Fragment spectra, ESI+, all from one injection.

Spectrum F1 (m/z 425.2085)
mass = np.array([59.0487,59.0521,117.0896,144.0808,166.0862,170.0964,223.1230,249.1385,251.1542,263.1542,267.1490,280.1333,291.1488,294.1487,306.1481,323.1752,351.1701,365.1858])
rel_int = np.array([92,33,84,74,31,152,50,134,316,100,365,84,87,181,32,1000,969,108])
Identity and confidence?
Best ion formula, uncertain: C24H29N2O5+. This scan alone may not settle the call. Estimated probability 0.71. RT 6.2 min.
Annotated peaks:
  365.1858 C22H25N2O3+ (C2H4O2 lost)
  351.1701 C21H23N2O3+ (C3H6O2 lost)
  323.1752 C20H23N2O2+
  294.1487 C19H20NO2+
  291.1488 C19H19N2O+
  280.1333 C18H18NO2+
  267.1490 C17H19N2O+
  263.1542 C18H19N2+
  251.1542 C17H19N2+
  249.1385 C17H17N2+
  223.1230 C15H15N2+
  170.0964 C12H12N+
  144.0808 C10H10N+
  59.0487 C3H7O+

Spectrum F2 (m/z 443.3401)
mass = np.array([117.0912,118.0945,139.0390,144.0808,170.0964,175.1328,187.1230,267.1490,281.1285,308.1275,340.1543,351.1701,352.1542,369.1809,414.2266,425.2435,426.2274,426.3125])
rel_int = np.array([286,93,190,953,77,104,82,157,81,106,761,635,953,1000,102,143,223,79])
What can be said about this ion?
Best ion formula, uncertain: C21H48NO8+. The selected precursor is its M+1 isotope peak. RT 6.2 min.

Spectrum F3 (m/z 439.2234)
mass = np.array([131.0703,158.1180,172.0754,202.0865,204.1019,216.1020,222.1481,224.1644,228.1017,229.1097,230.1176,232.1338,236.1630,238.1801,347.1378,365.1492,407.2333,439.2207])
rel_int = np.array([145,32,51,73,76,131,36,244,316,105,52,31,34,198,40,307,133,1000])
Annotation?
Tentative formulas, best first: C25H31N2O5+ (score 0.71, explains 87%). Top candidate: [M+H]+ of C25H30N2O5. Assuming C25H31N2O5+: fragment formulas: 365.1492 C21H21N2O4+, 238.1801 C14H24NO2+, 232.1338 C14H18NO2+, 230.1176 C14H16NO2+, 228.1017 C14H14NO2+, 224.1644 C13H22NO2+, 222.1481 C13H20NO2+, 216.1020 C13H14NO2+, 204.1019 C12H14NO2+, 202.0865 C12H12NO2+, 172.0754 C11H10NO+, 158.1180 C8H16NO2+, 131.0703 C6H11O3+. RT 6.2 min.

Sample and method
Source: Phyla scaberrima
MS platform: Orbitrap Fusion
Setting: botanical garden, adult live plants
Material: leaf
Study: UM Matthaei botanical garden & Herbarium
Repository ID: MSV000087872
